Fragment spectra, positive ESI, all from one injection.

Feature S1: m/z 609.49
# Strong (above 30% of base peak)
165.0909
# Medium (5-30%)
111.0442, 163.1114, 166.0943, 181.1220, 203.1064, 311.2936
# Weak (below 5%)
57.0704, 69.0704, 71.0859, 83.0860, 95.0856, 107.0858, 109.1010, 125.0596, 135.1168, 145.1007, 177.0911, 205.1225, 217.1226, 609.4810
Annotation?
No annotation. Elutes at 607 s.

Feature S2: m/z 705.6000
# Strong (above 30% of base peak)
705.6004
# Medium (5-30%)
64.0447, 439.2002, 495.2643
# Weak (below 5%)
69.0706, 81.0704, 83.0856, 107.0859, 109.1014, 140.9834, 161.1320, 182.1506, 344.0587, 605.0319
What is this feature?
Small ions: 109.1014 C8H13+, 107.0859 C8H11+, 83.0856 C6H11+, 81.0704 C6H9+, 69.0706 C5H9+. Elutes at 608 s.

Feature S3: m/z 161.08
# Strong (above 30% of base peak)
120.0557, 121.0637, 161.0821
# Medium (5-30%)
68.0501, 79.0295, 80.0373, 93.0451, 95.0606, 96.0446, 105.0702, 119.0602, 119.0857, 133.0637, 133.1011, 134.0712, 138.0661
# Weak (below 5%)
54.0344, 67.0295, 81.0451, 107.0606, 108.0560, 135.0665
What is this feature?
Small ions: 107.0606 C6H7N2+, 95.0606 C5H7N2+, 93.0451 C5H5N2+, 81.0451 C4H5N2+, 79.0295 C4H3N2+, 68.0501 C4H6N+, 67.0295 C3H3N2+, 54.0344 C3H4N+. Elutes at 613 s.

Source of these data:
Sample origin: Euphorbiaceae
MS platform: Q-Exactive Plus
Study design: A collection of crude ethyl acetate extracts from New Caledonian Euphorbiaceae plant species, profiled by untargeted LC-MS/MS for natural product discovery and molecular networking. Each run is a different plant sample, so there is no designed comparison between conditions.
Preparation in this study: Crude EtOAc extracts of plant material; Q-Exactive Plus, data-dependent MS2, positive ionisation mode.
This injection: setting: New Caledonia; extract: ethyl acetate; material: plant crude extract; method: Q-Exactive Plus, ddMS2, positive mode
Study: New Caledonian Euphorbiaceae part1
